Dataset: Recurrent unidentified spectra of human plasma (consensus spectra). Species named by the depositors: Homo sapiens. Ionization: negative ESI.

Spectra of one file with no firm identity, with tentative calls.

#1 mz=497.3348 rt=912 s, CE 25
strong (>30%): 451.3284 [C24H43N4O4- (loss of CH2O2)]
medium (5-30%): 452.3317
weak (<5%): 497.3336 [C25H45N4O6- (precursor)]
Annotation: The ion is C25H45N4O6-. This scan alone may not settle the call.

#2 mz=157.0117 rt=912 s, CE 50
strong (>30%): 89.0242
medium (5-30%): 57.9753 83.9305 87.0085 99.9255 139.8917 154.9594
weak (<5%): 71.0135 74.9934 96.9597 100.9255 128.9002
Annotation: By mass alone: 89.0242 C3H5O3-, 87.0085 C3H3O3-. Possible markers: 89.0242 (lactate). Formula: undetermined. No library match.

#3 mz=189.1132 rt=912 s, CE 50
strong (>30%): 59.0135 [C2H3O2- (loss of C7H14O2)]
medium (5-30%): 72.9745 87.0086 [C3H3O3- (loss of C6H14O)] 99.0813 [C6H11O- (loss of C3H6O3)] 99.9254 100.9333 109.0293 [C6H5O2- (loss of C3H12O2)] 142.9659 144.8973
weak (<5%): 70.9588 79.9571 132.9172 145.8986 160.8922
Annotation: Likely formula C9H18O4 ([M-H]-, ion C9H17O4-).

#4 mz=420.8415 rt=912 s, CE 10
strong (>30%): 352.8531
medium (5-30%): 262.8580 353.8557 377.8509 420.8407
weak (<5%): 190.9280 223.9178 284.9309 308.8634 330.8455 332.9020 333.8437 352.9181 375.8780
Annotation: Reads as inorganic or metal-containing ion.

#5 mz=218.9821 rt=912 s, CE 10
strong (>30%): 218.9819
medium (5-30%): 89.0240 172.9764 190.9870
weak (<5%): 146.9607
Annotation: Reads as inorganic or metal-containing ion.

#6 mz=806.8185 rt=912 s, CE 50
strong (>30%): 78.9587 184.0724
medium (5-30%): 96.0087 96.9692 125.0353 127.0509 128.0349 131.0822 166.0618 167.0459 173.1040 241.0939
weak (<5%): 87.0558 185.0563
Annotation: By mass alone: 173.1040 C6H13N4O2-, 131.0822 C5H11N2O2-, 128.0349 C5H6NO3-, 127.0509 C5H7N2O2-, 125.0353 C5H5N2O2-, 96.0087 C4H2NO2-. Formula: undetermined. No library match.

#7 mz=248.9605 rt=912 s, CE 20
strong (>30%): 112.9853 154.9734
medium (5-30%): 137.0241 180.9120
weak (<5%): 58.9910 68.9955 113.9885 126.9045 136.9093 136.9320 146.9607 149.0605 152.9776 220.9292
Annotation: Reads as inorganic or metal-containing ion.

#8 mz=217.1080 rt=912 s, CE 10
strong (>30%): 217.1077 [C10H17O5- (precursor)]
weak (<5%): 83.0498 [C5H7O- (loss of C5H10O4)] 127.8697 146.9607 148.9794 155.1074 [C9H15O2- (loss of CH2O3)] 199.0972 [C10H15O4- (loss of H2O)]
Annotation: Likely formula C10H18O5 ([M-H]-, ion C10H17O5-).
Candidates for C10H18O5 [M-H]-, with the chance of each: 2-Hydroxydecanedioic acid, O=C(O)CCCCCCCC(O)C(=O)O 16%; 6-(4-hydroxybutan-2-yloxy)-6-oxohexanoic acid, CC(CCO)OC(=O)CCCCC(=O)O 7%; 5-Hydroxysebacate, O=C(O)CCCCC(O)CCCC(=O)O 6%; Hydroxysebacic acid, O=C(O)CCCCCCC(O)CC(=O)O 6%; none of these 65%

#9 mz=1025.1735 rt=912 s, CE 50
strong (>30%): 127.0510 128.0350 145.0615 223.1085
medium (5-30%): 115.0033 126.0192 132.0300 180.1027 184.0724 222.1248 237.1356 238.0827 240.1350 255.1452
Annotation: By mass alone: 145.0615 C5H9N2O3-, 128.0350 C5H6NO3-, 127.0510 C5H7N2O2-, 126.0192 C5H4NO3-, 115.0033 C4H3O4-. Formula: undetermined. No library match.

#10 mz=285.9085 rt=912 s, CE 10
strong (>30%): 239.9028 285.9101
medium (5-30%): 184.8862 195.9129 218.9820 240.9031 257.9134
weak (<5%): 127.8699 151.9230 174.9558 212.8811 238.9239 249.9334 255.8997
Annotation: Reads as inorganic or metal-containing ion.

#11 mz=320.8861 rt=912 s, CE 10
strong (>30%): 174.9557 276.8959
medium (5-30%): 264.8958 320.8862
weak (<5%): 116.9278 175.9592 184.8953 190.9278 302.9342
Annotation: Reads as inorganic or metal-containing ion.

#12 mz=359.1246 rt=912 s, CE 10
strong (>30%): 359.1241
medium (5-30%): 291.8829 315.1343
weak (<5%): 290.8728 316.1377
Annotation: Likely formula C18H20N2O6 ([M-H]-, ion C18H19N2O6-).

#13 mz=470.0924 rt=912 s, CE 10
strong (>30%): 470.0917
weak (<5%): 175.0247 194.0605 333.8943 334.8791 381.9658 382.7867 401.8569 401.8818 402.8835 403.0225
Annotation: Reads as inorganic or metal-containing ion.

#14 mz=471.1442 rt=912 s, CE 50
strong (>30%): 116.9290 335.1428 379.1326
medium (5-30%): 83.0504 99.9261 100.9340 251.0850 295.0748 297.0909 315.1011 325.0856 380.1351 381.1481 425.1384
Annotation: Losses from the precursor: CH2O2 to 425.1384, C6H10O4 to 325.0856. By mass alone: 83.0504 C5H7O-. Formula: undetermined. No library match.

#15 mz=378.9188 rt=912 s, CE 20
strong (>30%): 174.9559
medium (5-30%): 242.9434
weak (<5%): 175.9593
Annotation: Reads as inorganic or metal-containing ion.

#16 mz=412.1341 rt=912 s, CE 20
strong (>30%): 412.1332 [C21H22N3O4S- (precursor)]
medium (5-30%): 364.1663 [C21H22N3O3- (loss of OS)]
weak (<5%): 75.0086 [C2H3O3-] 208.9534 218.9820 365.1695
Annotation: Likely formula C21H23N3O4S ([M-H]-, ion C21H22N3O4S-). This scan alone may not settle the call.

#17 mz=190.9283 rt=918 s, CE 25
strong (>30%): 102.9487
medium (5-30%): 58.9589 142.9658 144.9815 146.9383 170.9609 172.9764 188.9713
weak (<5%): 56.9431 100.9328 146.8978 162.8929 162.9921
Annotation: Reads as inorganic or metal-containing ion.

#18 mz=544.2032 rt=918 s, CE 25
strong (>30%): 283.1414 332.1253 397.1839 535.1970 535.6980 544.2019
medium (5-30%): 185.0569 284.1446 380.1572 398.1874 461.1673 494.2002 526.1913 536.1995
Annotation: Losses from the precursor: H2O to 526.1913. Formula: undetermined. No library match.

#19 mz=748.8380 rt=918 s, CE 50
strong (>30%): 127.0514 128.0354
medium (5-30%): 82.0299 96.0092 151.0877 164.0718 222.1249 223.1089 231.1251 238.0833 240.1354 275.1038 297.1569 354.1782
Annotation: By mass alone: 151.0877 C8H11N2O-, 128.0354 C5H6NO3-, 127.0514 C5H7N2O2-, 96.0092 C4H2NO2-, 82.0299 C4H4NO-. Formula: undetermined. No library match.

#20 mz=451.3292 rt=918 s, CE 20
strong (>30%): 451.3284 [C24H43N4O4- (precursor)]
weak (<5%): 225.1604 [C12H21N2O2-] 304.9136
Annotation: The ion is C24H43N4O4-. This scan alone may not settle the call.

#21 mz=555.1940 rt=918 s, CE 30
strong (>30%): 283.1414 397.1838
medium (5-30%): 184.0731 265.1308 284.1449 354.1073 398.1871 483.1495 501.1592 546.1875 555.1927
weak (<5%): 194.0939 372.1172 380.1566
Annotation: Candidate ion formulas, none certain: C23H31N4O12-, score 0.08. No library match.

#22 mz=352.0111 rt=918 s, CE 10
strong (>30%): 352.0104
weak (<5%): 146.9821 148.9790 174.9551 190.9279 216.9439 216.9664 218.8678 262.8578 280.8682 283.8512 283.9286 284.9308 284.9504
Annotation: The ion is C12H11NNaO8S-. This ion alone may not settle the call.

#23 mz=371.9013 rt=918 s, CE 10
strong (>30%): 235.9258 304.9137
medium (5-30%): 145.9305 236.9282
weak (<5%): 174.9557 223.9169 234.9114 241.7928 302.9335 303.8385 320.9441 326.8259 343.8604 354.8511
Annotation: Reads as inorganic or metal-containing ion.

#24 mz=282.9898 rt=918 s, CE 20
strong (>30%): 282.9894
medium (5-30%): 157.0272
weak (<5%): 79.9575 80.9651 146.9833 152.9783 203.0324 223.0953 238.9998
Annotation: Losses from the precursor: CO2 to 238.9998, SO3 to 203.0324. Formula: undetermined. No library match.

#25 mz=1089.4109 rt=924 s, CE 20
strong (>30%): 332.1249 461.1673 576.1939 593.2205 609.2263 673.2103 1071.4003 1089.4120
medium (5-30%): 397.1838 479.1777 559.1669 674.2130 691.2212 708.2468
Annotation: Losses from the precursor: H2O to 1071.4003. Formula: undetermined. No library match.

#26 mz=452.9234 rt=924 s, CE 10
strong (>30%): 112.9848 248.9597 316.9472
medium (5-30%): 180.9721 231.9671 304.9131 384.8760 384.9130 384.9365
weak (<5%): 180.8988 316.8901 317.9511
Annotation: Reads as inorganic or metal-containing ion.

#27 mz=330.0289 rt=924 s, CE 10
strong (>30%): 330.0284 [C12H12NO8S- (precursor)]
medium (5-30%): 250.0718 [C12H12NO5- (loss of SO3)]
weak (<5%): 194.9236 251.0751 261.8506 263.0084
Annotation: Best ion formula, uncertain: C12H12NO8S-.

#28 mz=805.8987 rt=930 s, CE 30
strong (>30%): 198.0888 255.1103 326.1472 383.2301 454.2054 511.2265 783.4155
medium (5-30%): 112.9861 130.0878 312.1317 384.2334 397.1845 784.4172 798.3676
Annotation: By mass alone: 130.0878 C6H12NO2-. Formula: undetermined. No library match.

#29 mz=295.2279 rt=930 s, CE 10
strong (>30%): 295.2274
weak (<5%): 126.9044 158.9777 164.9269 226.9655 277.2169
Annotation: The ion is C18H31O3-.
